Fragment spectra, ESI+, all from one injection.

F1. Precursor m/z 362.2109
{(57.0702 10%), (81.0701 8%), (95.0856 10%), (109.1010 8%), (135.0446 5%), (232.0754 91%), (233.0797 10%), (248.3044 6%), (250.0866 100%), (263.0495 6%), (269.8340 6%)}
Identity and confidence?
[M+H]+ of C24H27NO2, probably Octocrylene, CCCCC(CC)COC(=O)C(C#N)=C(c1ccccc1)c1ccccc1. Likely class: Benzene and substituted derivatives. RT 0.2 min.
Candidates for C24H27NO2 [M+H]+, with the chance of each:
- Octocrylene, CCCCC(CC)COC(=O)C(C#N)=C(c1ccccc1)c1ccccc1 (78%)
- other (22%)
Peaks:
- 57.0702 C4H9+ (*CCCC)
- 81.0701 C6H9+
- 95.0856 C7H11+
- 109.1010 C8H13+
- 135.0446 C8H7O2+
- 232.0754 C16H10NO+ (*C(=O)C(C#N)=C(c1ccccc1)c1ccccc1)
- 250.0866 C16H12NO2+ (*OC(=O)C(C#N)=C(c1ccccc1)c1ccccc1)

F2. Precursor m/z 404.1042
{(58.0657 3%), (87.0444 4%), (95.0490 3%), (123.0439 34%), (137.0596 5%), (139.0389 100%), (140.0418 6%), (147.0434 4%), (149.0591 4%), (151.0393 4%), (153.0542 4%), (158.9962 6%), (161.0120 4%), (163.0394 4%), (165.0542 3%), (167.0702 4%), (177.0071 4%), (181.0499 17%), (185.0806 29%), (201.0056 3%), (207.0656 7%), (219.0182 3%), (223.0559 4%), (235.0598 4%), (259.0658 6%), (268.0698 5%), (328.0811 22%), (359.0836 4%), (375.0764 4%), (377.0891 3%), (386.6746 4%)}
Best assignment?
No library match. Formula: undetermined. Fragments with one fitting formula: 139.0389 C7H7O3+, 123.0439 C7H7O2+. RT 1.5 min.

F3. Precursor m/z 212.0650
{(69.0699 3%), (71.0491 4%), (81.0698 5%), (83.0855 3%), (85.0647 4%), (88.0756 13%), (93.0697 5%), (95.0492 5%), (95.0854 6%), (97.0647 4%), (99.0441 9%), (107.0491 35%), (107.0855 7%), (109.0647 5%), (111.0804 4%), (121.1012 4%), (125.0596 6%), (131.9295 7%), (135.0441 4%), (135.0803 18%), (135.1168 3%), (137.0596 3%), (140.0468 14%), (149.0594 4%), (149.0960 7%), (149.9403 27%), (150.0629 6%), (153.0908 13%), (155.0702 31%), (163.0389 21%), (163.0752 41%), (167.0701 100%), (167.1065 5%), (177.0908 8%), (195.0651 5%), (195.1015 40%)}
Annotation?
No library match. Formula: undetermined. Fragments with one fitting formula: 99.0441 C5H7O2+, 88.0756 C4H10NO+. RT 1.8 min.

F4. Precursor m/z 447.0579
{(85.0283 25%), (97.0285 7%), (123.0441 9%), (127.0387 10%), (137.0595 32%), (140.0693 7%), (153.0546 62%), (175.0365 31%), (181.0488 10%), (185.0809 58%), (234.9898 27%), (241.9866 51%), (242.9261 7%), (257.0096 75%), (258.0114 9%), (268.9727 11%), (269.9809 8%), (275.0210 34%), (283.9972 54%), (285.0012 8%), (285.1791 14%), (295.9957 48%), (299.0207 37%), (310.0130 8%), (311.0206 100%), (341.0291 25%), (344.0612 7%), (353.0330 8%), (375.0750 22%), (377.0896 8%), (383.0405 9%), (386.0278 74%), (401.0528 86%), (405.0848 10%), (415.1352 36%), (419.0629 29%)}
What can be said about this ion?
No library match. Candidate ion formulas, none certain: C16H16N4NaO8S+ (93% of fragment height). Precursor loses CO to 419.0629, CH2O2 to 401.0528. Fragments with one fitting formula: 153.0546 C8H9O3+, 127.0387 C6H7O3+, 123.0441 C7H7O2+, 97.0285 C5H5O2+, 85.0283 C4H5O2+. RT 1.9 min.

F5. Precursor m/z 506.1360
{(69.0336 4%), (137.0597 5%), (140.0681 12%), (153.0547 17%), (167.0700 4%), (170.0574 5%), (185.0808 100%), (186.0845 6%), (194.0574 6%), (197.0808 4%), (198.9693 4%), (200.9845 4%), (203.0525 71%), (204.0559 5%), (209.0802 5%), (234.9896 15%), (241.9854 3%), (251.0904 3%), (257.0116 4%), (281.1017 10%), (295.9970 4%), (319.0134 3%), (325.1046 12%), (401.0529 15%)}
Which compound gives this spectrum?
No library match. Formula: undetermined. Fragments with one fitting formula: 153.0547 C8H9O3+, 137.0597 C8H9O2+. RT 2.0 min.

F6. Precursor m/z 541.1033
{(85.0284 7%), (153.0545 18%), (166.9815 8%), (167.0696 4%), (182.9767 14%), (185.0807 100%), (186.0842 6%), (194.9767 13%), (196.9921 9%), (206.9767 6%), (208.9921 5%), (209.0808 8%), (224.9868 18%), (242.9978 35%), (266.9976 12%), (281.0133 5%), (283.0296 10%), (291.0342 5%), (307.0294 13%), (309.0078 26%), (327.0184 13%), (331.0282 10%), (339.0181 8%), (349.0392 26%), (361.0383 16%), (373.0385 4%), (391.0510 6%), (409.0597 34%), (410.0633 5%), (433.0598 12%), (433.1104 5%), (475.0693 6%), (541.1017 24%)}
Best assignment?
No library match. Formula: undetermined. Fragments with one fitting formula: 153.0545 C8H9O3+, 85.0284 C4H5O2+. RT 2.3 min.

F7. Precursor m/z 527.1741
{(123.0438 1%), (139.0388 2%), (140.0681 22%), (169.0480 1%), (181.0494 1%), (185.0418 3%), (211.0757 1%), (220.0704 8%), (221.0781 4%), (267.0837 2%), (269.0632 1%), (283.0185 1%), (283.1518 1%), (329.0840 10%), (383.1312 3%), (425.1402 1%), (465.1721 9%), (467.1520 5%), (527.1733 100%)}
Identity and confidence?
Likely formula C22H32O13 ([M+Na]+, ion C22H32NaO13+). Likely class: Saccharolipids. RT 2.6 min.
Candidates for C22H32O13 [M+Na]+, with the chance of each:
- COc1cc(CCO)cc(OC)c1OC1OC(COC(=O)CC(C)(O)CC(=O)O)C(O)C(O)C1O (in silico) (10%)
- COc1cc(CC(O)CO)ccc1OC1OC(COC(=O)CC(C)(O)CC(=O)O)C(O)C(O)C1O (in silico) (4%)
- other (86%)
Peaks:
- 139.0388 C7H7O3+
- 169.0480 C6H10NaO4+
- 185.0418 C6H10NaO5+
- 220.0704 C10H13NaO4+•
- 221.0781 C10H14NaO4+
- 267.0837 C11H16NaO6+
- 329.0840 C12H18NaO9+ (loss of C10H14O4)
- 383.1312 C16H24NaO9+ (loss of C6H8O4)
- 465.1721 C21H30NaO10+ (loss of CH2O3)
- 467.1520 C20H28NaO11+ (loss of C2H4O2)
- 527.1733 precursor

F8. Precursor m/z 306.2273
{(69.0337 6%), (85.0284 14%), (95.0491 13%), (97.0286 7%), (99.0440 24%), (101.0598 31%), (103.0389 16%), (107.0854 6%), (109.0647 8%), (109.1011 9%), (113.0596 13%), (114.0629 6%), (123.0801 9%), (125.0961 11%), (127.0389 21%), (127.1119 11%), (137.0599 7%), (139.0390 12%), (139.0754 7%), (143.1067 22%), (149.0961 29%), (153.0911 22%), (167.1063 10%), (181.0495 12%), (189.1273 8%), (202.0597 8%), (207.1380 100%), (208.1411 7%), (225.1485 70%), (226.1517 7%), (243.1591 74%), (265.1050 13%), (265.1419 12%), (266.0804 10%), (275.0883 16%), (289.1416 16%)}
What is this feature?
Likely formula C15H28O5 ([M+NH4]+, ion C15H32NO5+). This scan alone may not settle the call. RT 2.7 min.
Peaks:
- 69.0337 C4H5O+
- 85.0284 C4H5O2+
- 95.0491 C6H7O+
- 97.0286 C5H5O2+
- 99.0440 C5H7O2+
- 101.0598 C5H9O2+
- 103.0389 C4H7O3+
- 107.0854 C8H11+ (loss of C7H21NO5)
- 109.0647 C7H9O+ (loss of C8H23NO4)
- 109.1011 C8H13+ (loss of C7H19NO5)
- 113.0596 C6H9O2+ (loss of C9H23NO3)
- 123.0801 C8H11O+ (loss of C7H21NO4)
- 127.0389 C6H7O3+ (loss of C9H25NO2)
- 127.1119 C8H15O+ (loss of C7H17NO4)
- 137.0599 C8H9O2+ (loss of C7H23NO3)
- 139.0390 C7H7O3+ (loss of C8H25NO2)
- 139.0754 C8H11O2+ (loss of C7H21NO3)
- 143.1067 C8H15O2+ (loss of C7H17NO3)
- 149.0961 C10H13O+ (loss of C5H19NO4)
- 153.0911 C9H13O2+ (loss of C6H19NO3)
- 167.1063 C10H15O2+ (loss of C5H17NO3)
- 189.1273 C13H17O+ (loss of C2H15NO4)
- 207.1380 C13H19O2+ (loss of C2H13NO3)
- 225.1485 C13H21O3+ (loss of C2H11NO2)
- 243.1591 C13H23O4+ (loss of C2H9NO)

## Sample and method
Source given for the study: built environment
Mass spectrometer: Q Exactive
Method: C18 positive ESI Q Exactive Plus
Extract: 50% ethanol
Study: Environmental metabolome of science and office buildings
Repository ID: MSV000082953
